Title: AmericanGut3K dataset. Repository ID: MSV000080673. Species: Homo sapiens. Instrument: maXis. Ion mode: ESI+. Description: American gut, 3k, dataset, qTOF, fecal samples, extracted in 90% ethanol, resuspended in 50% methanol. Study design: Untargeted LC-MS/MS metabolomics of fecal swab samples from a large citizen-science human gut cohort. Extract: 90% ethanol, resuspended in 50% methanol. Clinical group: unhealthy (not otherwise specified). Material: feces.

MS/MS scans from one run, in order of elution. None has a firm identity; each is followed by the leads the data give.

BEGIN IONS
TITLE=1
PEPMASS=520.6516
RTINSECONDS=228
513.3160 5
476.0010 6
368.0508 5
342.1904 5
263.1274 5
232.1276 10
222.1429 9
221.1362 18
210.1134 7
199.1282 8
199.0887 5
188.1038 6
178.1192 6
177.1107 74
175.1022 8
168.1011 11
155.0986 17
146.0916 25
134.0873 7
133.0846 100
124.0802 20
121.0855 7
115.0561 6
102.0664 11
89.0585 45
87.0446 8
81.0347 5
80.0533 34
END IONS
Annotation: Fragments with one fitting formula: 146.0916 C5H12N3O2+, 121.0855 C5H13O3+, 89.0585 C4H9O2+, 87.0446 C4H7O2+. Often a marker: 89.0585 (polyethylene glycol unit); isomers are possible.

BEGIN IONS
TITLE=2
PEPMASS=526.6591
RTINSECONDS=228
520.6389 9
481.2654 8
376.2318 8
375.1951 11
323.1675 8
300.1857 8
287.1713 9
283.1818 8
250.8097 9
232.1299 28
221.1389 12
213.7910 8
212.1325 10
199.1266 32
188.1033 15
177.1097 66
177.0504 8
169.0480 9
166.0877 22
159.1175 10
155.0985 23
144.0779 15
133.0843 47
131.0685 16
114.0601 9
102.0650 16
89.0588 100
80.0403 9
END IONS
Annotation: Fragments with one fitting formula: 159.1175 C12H15+, 102.0650 C3H8N3O+, 89.0588 C4H9O2+. Often a marker: 89.0588 (polyethylene glycol unit); isomers are possible.

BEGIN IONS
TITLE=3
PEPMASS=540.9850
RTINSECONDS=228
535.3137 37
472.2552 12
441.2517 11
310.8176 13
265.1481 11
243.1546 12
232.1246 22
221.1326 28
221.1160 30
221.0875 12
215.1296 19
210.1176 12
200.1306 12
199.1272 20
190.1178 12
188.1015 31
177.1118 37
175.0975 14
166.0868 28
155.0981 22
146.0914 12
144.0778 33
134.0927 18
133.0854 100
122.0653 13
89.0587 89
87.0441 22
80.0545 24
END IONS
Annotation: Fragments with one fitting formula: 166.0868 C9H12NO2+, 146.0914 C5H12N3O2+, 89.0587 C4H9O2+, 87.0441 C4H7O2+. Often a marker: 89.0587 (polyethylene glycol unit); isomers are possible.

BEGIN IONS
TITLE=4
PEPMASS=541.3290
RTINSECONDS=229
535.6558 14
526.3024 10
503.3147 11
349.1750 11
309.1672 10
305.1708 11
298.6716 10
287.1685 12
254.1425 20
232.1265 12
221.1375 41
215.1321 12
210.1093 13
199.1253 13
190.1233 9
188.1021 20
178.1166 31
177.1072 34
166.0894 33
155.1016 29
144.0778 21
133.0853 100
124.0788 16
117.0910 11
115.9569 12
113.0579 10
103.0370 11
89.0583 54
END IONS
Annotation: Fragments with one fitting formula: 117.0910 C6H13O2+.

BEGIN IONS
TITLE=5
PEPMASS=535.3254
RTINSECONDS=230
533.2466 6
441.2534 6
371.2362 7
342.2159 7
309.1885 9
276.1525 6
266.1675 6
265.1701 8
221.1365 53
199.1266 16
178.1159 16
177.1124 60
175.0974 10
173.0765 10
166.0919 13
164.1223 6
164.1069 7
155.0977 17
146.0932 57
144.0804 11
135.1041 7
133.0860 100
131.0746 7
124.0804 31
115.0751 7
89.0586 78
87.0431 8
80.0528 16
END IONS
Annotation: Fragments with one fitting formula: 144.0804 C10H10N+, 133.0860 C6H13O3+, 89.0586 C4H9O2+, 87.0431 C4H7O2+. Often a marker: 133.0860 (polyethylene glycol unit), 89.0586 (polyethylene glycol unit); isomers are possible.

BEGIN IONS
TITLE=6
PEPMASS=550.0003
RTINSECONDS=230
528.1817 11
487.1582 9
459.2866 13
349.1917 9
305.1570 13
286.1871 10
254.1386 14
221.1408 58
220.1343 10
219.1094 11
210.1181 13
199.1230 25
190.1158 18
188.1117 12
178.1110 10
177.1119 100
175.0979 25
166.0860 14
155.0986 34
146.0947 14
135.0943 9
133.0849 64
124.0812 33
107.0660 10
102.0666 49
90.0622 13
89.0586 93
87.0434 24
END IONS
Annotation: Fragments with one fitting formula: 89.0586 C4H9O2+, 87.0434 C4H7O2+. Often a marker: 89.0586 (polyethylene glycol unit); isomers are possible.

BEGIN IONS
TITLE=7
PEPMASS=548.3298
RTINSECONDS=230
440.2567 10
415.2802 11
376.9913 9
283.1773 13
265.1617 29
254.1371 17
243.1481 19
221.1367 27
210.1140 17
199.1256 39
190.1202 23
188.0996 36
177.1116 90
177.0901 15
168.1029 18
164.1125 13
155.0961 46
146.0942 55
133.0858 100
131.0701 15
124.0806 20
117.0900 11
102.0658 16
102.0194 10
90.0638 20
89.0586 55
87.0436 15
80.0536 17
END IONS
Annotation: [M+NH4]+ of C23H46O13; best candidate, uncertain: O=C(O)CCOCCOCCOCCOCCOCCOCCOCCOCCOCCOCCO. A better scan would help confirm this. Estimated probability 0.61.
Assigned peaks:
  87.0436 C4H7O2+
  89.0586 C4H9O2+
  117.0900 C6H13O2+
  131.0701 C6H11O3+
  133.0858 C6H13O3+
  177.0901 C11H13O2+
  221.1367 C10H21O5+
  254.1371 C13H20NO4+
  283.1773 C15H25NO4+•
Candidates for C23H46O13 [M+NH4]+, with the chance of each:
  O=C(O)CCOCCOCCOCCOCCOCCOCCOCCOCCOCCOCCO (0.61)
  none of these (0.39)

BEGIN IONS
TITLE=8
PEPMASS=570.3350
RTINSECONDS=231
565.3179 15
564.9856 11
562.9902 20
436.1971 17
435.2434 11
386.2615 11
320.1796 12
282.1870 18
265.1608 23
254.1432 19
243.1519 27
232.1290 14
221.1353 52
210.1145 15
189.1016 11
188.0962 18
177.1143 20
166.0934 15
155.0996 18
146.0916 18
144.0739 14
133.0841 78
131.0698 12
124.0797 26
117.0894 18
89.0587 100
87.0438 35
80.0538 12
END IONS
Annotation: Fragments with one fitting formula: 146.0916 C5H12N3O2+, 89.0587 C4H9O2+, 87.0438 C4H7O2+. Often a marker: 89.0587 (polyethylene glycol unit); isomers are possible.

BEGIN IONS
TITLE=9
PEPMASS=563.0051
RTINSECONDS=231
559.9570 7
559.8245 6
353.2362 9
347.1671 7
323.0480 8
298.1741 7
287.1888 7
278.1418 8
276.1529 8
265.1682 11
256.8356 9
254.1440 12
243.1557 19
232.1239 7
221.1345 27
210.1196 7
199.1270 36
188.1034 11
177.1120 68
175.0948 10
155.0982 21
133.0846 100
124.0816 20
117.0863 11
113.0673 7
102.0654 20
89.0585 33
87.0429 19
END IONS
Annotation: Fragments with one fitting formula: 102.0654 C3H8N3O+, 87.0429 C4H7O2+.

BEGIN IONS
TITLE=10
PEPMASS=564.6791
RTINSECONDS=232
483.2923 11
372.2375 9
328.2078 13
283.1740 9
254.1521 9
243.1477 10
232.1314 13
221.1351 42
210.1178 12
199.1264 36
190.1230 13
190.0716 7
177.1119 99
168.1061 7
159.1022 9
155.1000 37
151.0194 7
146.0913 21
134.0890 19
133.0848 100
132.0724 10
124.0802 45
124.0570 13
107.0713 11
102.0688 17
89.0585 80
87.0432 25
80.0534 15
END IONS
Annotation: Fragments with one fitting formula: 159.1022 C8H15O3+, 146.0913 C5H12N3O2+, 89.0585 C4H9O2+, 87.0432 C4H7O2+. Often a marker: 89.0585 (polyethylene glycol unit); isomers are possible.

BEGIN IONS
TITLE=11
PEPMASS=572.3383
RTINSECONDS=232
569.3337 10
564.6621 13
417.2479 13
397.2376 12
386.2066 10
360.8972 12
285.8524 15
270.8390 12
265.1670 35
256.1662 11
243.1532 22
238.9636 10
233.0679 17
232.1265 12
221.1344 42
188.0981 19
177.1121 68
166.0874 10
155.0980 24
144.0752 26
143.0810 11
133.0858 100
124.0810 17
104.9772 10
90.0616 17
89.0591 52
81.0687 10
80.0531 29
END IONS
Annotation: [M+H]+ of C24H49N3O12, probably [N-]=[N+]=NCCOCCOCCOCCOCCOCCOCCOCCOCCOCCOCCOCCO. A better scan would help confirm this. Estimated probability 0.76.
Assigned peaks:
  81.0687 C6H9+
  89.0591 C4H9O2+ from *CCOCCO
  133.0858 C6H13O3+ from *CCOCCOCCO
  143.0810 C6H11N2O2+
  233.0679 C12H11NO4+•
  265.1670 C15H23NO3+•
  417.2479 C21H37O8+
Candidates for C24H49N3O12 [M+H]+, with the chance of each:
  [N-]=[N+]=NCCOCCOCCOCCOCCOCCOCCOCCOCCOCCOCCOCCO (0.76)
  none of these (0.24)

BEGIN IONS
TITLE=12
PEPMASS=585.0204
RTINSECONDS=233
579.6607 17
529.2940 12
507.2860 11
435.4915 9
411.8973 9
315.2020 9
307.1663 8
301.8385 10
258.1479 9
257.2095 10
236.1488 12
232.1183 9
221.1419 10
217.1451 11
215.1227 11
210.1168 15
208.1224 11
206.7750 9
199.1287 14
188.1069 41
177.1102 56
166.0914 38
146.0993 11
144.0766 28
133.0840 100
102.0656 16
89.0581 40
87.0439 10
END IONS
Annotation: Fragments with one fitting formula: 102.0656 C3H8N3O+, 87.0439 C4H7O2+.

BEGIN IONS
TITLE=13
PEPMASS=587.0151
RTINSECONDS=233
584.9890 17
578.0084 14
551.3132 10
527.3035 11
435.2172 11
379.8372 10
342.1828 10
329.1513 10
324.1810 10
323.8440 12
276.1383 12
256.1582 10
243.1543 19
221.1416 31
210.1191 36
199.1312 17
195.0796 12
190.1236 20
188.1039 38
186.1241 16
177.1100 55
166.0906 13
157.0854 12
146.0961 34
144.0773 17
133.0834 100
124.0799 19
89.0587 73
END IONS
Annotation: Fragments with one fitting formula: 146.0961 C10H12N+, 89.0587 C4H9O2+. Often a marker: 89.0587 (polyethylene glycol unit); isomers are possible.

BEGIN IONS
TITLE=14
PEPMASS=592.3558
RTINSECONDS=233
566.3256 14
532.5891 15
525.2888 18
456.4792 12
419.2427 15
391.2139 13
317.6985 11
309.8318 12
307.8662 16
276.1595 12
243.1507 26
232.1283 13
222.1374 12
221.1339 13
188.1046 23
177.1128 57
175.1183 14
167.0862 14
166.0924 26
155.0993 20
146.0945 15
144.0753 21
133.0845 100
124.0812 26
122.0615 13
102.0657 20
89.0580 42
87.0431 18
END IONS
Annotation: Fragments with one fitting formula: 102.0657 C3H8N3O+, 87.0431 C4H7O2+.

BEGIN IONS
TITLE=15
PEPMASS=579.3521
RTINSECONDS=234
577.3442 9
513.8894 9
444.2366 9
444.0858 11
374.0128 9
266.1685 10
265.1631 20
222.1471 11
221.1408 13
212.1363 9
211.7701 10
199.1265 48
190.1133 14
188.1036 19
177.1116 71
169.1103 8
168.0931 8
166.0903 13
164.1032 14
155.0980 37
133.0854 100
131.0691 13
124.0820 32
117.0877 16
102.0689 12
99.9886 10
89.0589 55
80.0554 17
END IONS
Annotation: Best ion formula, uncertain: C32H51O9+. A better scan would help confirm this. Estimated probability 0.86.
Assigned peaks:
  131.0691 C6H11O3+
  265.1631 C12H25O6+
